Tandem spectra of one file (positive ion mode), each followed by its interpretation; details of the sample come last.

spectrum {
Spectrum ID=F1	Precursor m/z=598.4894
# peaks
(76.0231 6%);(122.0258 11%) <C3H8NO2S+>;(297.2315 2%);(298.3413 6%)
(314.2472 11%) <C21H32NO+>;(342.2474 41%) <C19H36NO2S+>;(360.2535 33%) <C19H38NO3S+>;(531.5222 1%)
(563.4935 2%);(563.5337 2%);(581.4625 2%) <C35H65O4S+ (loss of NH3)>;(581.5139 3%)
(598.4862 100%) <precursor>
}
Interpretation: Best ion formula, uncertain: C35H68NO4S+. tR 351 s.
Ranked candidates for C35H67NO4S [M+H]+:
0.24 2-[di(hexadecanoyl)amino]-3-sulfanylpropanoic acid, CCCCCCCCCCCCCCCC(=O)N(C(=O)CCCCCCCCCCCCCCC)C(CS)C(=O)O
0.13 2-(hexadecanoylamino)-3-hexadecanoylsulfanylpropanoic acid, CCCCCCCCCCCCCCCC(=O)NC(CSC(=O)CCCCCCCCCCCCCCC)C(=O)O
0.63 something else

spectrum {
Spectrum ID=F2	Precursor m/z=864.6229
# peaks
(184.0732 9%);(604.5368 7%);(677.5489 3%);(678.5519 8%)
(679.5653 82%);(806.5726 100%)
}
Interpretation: Best ion formula, uncertain: C46H88NO13+. What was isolated is the M+2 isotope of that ion. tR 356 s.

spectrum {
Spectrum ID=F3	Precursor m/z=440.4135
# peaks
(59.0603 2%);(79.0560 1%);(81.0730 1%);(81.0787 1%)
(107.0864 4%) <C8H11+>;(125.0955 12%) <C8H13O+>;(198.9837 3%);(282.2926 1%)
(282.3158 26%) <C19H40N+>;(282.3367 1%);(298.3107 2%) <C19H40NO+>;(310.3473 2%) <C21H44N+>
(384.4194 1%) <C25H54NO+ (loss of C2O2)>;(422.4388 1%);(422.4534 3%);(423.2414 1%)
(423.3474 2%);(423.4244 10%);(440.4122 100%) <precursor>
}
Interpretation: Best ion formula, uncertain: C27H54NO3+. Likely class: Fatty Acyls. tR 356 s.
Ranked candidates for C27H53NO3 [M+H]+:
0.44 9-(octadecylamino)-9-oxononanoic acid, CCCCCCCCCCCCCCCCCCNC(=O)CCCCCCCC(=O)O
0.56 something else

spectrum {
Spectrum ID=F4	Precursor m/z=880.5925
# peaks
(184.0725 12%) <C5H15NO4P+>;(577.5161 1%);(603.5347 31%) <C39H71O4+>;(695.5120 1%)
(706.5398 11%) <C38H77NO8P+>;(863.5671 4%) <C45H84O13P+ (loss of NH3)>;(880.5902 100%) <precursor>
}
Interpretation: The ion is C45H87NO13P+. Likely class: Glycerophospholipids. This scan alone may not settle the call. tR 358 s.

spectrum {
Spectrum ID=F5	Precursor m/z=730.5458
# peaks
(86.0979 2%);(124.9998 5%) <C2H6O4P+>;(184.0730 100%) <C5H15NO4P+>;(185.0760 35%)
(712.5872 11%);(728.2576 6%)
}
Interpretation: Best ion formula, uncertain: C40H77NO8P+. Likely class: Glycerophospholipids. tR 360 s.

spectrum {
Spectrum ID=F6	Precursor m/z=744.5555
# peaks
(184.0733 17%) <C5H15NO4P+>;(339.2890 1%);(601.5192 10%) <C39H69O4+>;(603.5320 3%) <C39H71O4+>
(726.5634 1%);(727.5236 1%) <C41H76O8P+ (loss of NH3)>;(742.1879 1%);(744.5564 100%) <precursor>
}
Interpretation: Best ion formula, uncertain: C41H79NO8P+. Likely class: Glycerophospholipids. tR 360 s.

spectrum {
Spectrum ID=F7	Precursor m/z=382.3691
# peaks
(57.0708 1%) <C4H9+>;(58.0701 3%);(71.0845 1%) <C5H11+>;(74.0618 1%)
(84.0819 1%);(85.1061 1%);(101.0627 1%);(102.1258 2%)
(268.3004 1%) <C18H38N+>;(282.3167 20%) <C19H40N+>;(296.3351 15%);(312.3228 2%)
(322.3502 1%);(326.3385 1%);(340.3547 20%) <C22H46NO+ (loss of C2H2O)>;(340.3789 1%)
(364.1379 2%);(382.3705 100%) <precursor>
}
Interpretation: The ion is C24H48NO2+. This scan alone may not settle the call. tR 364 s.

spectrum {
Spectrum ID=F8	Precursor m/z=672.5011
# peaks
(211.2040 1%);(229.2156 1%);(285.2413 34%) <C17H33O3+>;(290.2814 1%)
(311.2546 2%);(311.2650 1%);(362.2449 1%);(385.2608 1%)
(388.2584 25%) <C20H39NO4P+>;(399.2665 1%);(408.2475 4%) <C19H39NO6P+>;(413.2883 3%)
(427.3069 4%);(462.3159 2%);(509.4436 2%);(509.4674 6%) <C36H61O+>
(531.4793 18%) <C35H63O3+>;(654.4905 3%);(672.4940 100%) <precursor>
}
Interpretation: A weak lead: PE O-32:3, C37H70NO7P, [M+H]+. tR 364 s.

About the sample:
Organism or sample type: Mus musculus
Study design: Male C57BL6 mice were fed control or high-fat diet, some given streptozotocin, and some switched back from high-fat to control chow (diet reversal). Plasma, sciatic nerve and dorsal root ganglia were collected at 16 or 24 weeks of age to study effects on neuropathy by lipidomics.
Treatment: high-fat diet plus streptozotocin
Time: 24 weeks of age
Material: dorsal root ganglia
Strain: C57BL/6
Study: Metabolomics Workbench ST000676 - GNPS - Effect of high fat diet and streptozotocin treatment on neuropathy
